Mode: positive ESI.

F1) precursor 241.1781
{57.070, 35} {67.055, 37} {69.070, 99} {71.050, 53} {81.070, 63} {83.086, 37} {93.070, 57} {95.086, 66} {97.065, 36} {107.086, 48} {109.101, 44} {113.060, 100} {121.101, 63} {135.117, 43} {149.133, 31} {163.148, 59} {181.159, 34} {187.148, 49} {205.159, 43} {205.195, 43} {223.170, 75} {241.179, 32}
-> Fragments with one fitting formula: 163.148 C12H19+, 149.133 C11H17+, 135.117 C10H15+, 121.101 C9H13+, 113.060 C6H9O2+, 109.101 C8H13+, 107.086 C8H11+, 97.065 C6H9O+, 95.086 C7H11+, 93.070 C7H9+, 57.070 C4H9+. No confident formula. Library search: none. tR 11.4 min.

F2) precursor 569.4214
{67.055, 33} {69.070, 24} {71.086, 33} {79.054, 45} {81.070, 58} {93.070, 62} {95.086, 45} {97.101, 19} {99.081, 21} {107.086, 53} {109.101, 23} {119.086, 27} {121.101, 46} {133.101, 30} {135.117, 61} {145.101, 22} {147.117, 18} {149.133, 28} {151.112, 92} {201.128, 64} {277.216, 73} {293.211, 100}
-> Ranked ion formulas (unconfirmed): C36H57O5+ (100% of fragment height). If C36H57O5+: fragments: 293.211 C18H29O3+, 277.216 C18H29O2+, 201.128 C14H17O+, 151.112 C10H15O+, 149.133 C11H17+, 147.117 C11H15+, 145.101 C11H13+, 135.117 C10H15+, 133.101 C10H13+, 121.101 C9H13+, 119.086 C9H11+, 109.101 C8H13+, 107.086 C8H11+, 99.081 C6H11O+, 97.101 C7H13+, 95.086 C7H11+, 93.070 C7H9+, 81.070 C6H9+, 79.054 C6H7+, 71.086 C5H11+, 69.070 C5H9+, 67.055 C5H7+. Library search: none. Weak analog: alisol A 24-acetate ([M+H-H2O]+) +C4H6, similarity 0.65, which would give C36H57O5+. tR 11.6 min.

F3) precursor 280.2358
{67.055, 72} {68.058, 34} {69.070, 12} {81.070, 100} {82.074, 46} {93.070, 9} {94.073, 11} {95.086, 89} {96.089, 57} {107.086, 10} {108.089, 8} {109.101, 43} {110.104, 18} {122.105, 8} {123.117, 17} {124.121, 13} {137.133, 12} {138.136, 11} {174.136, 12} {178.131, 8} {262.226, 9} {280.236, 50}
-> Ion formula C18H31O2+; adduct and structure open. Likely class: Fatty Acyls. What was isolated is the M+1 isotope of that ion. Estimated probability 0.98. tR 11.7 min.

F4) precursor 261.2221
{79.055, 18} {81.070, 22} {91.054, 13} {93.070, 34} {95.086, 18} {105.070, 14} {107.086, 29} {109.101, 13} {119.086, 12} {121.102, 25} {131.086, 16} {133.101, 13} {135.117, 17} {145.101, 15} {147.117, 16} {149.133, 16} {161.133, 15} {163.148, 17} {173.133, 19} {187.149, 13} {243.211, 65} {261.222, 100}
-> A weak lead: FA 18:3, C18H30O2, [M+H-H2O]+. Estimated probability 0.53. tR 11.8 min.
Peak formulas, by exact mass: 79.055 C6H7+; 81.070 C6H9+; 91.054 C7H7+; 93.070 C7H9+; 95.086 C7H11+; 105.070 C8H9+; 107.086 C8H11+; 109.101 C8H13+; 119.086 C9H11+; 121.102 C9H13+; 131.086 C10H11+; 133.101 C10H13+; 135.117 C10H15+; 145.101 C11H13+; 147.117 C11H15+; 149.133 C11H17+; 161.133 C12H17+; 163.148 C12H19+; 173.133 C13H17+; 187.149 C14H19+; 243.211 C18H27+; 261.222 C18H29O+ precursor

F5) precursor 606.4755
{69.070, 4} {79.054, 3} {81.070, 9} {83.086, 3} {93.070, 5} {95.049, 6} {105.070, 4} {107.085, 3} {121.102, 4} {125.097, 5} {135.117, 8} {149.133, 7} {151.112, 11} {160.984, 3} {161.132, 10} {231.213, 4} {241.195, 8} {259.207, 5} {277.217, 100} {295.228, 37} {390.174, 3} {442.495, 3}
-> A weak lead: FA 18:3;O, C18H30O3, [2M+NH4]+. This ion alone may not settle the call. Estimated probability 0.64. tR 12.0 min.
Peak formulas, by exact mass: 81.070 C6H9+; 93.070 C7H9+; 95.049 C6H7O+; 105.070 C8H9+; 125.097 C8H13O+; 135.117 C10H15+; 149.133 C11H17+; 151.112 C10H15O+; 161.132 C12H17+; 241.195 C18H25+; 259.207 C18H27O+; 277.217 C18H29O2+; 295.228 C18H31O3+

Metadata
Species: Bacteroides thetaiotaomicron
MS platform: Q Exactive
Preparation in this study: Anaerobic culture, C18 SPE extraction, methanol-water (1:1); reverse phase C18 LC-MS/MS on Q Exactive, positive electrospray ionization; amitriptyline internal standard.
Strain: VPI-5482
Extract: C18 SPE, methanol-water (1:1)
Treatment: Tomato extract
Medium: PSB
Time: 72 h
Method: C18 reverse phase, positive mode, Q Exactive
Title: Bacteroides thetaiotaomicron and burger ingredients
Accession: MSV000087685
